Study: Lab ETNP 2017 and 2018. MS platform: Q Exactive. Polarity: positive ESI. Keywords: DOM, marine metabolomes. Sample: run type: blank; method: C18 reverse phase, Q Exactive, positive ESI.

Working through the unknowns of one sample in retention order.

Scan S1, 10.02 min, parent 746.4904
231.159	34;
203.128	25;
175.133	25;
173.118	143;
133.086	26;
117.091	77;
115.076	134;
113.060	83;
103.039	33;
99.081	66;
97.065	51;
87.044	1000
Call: Candidate ion formulas, none certain: C35H72NO15+ 0.44. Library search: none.

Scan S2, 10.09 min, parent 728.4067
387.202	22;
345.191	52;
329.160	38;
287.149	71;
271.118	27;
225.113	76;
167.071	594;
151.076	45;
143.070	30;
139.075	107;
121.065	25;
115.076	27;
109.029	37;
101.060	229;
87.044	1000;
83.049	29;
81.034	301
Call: Candidate ion formulas, none certain: C33H62NO16+ 0.60. If right, neutral C33H58O16, [M+NH4]+. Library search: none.

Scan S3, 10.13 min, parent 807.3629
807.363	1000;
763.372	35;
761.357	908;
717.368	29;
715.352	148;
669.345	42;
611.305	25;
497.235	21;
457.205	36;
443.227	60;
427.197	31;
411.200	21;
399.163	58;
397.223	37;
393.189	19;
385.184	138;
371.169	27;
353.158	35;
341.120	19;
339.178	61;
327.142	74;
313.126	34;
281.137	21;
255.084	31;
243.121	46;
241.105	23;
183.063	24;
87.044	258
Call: Precursor loses CH2O2 to 761.357. No formula scored well. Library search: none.

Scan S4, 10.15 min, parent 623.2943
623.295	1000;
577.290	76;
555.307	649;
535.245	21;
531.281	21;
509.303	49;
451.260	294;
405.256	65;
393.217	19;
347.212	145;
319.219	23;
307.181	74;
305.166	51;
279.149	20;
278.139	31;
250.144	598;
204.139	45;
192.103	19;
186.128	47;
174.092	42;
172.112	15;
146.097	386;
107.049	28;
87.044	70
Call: Precursor loses CH2O2 to 577.290. Ion formula probably C32H44N2NaO9+. (p = 0.63)

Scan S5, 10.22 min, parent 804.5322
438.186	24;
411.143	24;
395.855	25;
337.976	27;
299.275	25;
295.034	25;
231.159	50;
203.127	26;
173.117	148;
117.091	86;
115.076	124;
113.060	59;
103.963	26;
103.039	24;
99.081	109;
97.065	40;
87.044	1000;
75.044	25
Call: No formula scored well. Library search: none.

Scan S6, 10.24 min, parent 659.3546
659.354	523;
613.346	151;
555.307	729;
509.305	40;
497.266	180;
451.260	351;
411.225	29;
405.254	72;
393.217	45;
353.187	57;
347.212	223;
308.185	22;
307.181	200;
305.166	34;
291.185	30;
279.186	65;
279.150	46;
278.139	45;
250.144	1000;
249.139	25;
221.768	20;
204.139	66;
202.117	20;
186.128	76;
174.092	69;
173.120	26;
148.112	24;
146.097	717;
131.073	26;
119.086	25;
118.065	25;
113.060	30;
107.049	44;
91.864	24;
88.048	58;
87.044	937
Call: Precursor loses CH2O2 to 613.346. C35H51N2O10+; most likely C35H50N2O10 as [M+H]+. No structure assigned. (p = 0.77)

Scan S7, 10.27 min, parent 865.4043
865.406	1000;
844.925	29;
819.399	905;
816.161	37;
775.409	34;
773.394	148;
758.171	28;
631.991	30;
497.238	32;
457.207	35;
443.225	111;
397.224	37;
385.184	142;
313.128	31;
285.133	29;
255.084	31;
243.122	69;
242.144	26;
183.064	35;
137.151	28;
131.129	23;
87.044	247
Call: Precursor loses CH2O2 to 819.399. No formula scored well. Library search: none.

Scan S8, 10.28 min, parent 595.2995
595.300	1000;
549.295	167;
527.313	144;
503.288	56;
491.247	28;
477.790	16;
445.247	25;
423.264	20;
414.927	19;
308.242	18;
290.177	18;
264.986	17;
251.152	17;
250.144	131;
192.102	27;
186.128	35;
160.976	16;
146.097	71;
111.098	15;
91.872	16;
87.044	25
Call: Precursor loses CH2O2 to 549.295. C31H44N2NaO8+; most likely C31H44N2O8 as [M+Na]+. No structure assigned. This ion alone may not settle the call. (p = 0.88)

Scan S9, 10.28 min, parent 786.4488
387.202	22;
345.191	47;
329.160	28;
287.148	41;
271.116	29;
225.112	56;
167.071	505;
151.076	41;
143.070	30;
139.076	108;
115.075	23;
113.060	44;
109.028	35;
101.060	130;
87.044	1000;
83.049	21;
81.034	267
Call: No formula scored well. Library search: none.

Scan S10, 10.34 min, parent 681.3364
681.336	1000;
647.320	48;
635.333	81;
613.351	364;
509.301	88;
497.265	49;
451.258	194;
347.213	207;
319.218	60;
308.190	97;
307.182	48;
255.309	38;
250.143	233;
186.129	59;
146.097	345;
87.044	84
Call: Ion formula probably C35H50N2NaO10+. This ion alone may not settle the call. (p = 0.72)

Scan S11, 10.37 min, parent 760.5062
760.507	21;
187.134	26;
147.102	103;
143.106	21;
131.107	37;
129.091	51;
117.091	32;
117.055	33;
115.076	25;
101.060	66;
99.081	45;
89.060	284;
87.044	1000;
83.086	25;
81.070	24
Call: Ion formula probably C36H74NO15+. (p = 0.51)

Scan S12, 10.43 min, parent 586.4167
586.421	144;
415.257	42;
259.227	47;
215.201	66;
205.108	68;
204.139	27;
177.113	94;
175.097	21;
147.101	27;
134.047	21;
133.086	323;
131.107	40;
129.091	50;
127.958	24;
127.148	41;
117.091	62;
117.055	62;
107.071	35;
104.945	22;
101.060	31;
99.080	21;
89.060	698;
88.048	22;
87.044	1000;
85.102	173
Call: C28H60NO11+; most likely C28H56O11 as [M+NH4]+. No structure assigned. (p = 0.84).
Chance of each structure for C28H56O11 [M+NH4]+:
- 0.15 CCCCCCCCCOCCOCCOCCOCCOCCOCCOCCOCCOCCC(=O)O (in silico)
- 0.06 CCCCCCCCCOCCOCCOCCOCCOCCOCCOCCOCCOCC(=O)OC (in silico)
- 0.79 none of these

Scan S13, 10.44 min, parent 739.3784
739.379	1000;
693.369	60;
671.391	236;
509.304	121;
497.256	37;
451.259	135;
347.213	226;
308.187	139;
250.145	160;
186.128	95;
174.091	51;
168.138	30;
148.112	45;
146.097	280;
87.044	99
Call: Precursor loses CH2O2 to 693.369. Candidate ion formulas, none certain: C33H60N2O14P+ 0.10. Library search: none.

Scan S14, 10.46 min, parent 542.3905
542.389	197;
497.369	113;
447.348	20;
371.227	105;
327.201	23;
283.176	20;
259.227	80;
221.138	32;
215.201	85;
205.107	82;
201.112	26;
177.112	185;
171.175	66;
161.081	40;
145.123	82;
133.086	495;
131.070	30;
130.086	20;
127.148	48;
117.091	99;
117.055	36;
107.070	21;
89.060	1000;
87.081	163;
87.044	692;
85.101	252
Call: Precursor loses CH3NO to 497.369. Ion formula probably C26H56NO10+. The call may need more than this one scan. (p = 0.69).
Chance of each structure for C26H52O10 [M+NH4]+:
- 0.09 CC(=O)OCC(C)OCC(C)OCC(C)OCC(C)OCC(C)OCC(C)OCC(C)OCC(C)O (in silico)
- 0.05 CC(=O)OCCCOCCCOCCCOCCCOCCCOCCCOCCCOCCCO
- 0.86 none of these

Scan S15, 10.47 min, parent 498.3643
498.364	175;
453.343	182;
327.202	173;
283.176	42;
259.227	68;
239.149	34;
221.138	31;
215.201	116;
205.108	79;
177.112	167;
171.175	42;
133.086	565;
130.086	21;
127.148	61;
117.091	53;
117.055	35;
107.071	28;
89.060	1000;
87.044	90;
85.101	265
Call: Precursor loses CH3NO to 453.343. Candidate ion formulas, none certain: C24H52NO9+ 0.44. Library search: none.

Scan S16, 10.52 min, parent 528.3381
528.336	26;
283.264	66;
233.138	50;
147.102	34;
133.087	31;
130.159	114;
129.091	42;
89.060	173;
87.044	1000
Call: Fragments: 130.159 C8H20N+, 89.060 C4H9O2+, 87.044 C4H7O2+. Ion formula probably C24H50NO11+. (p = 0.73).
Chance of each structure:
- 0.27 CC(C)(C)OC(=O)CCCOCCOCCOCCOCCOCCOCCOCCOCC(N)O as [M+H]+
- 0.04 C1COCCOCCOCC(C2COCCOCCOCCOCCOC2)COCCOCCO1 as [M+NH4]+
- 0.04 CCCCCC(=O)OCCOCCOCCOCCOCCOCCOCCOCCOC(C)=O as [M+NH4]+
- 0.65 none of these
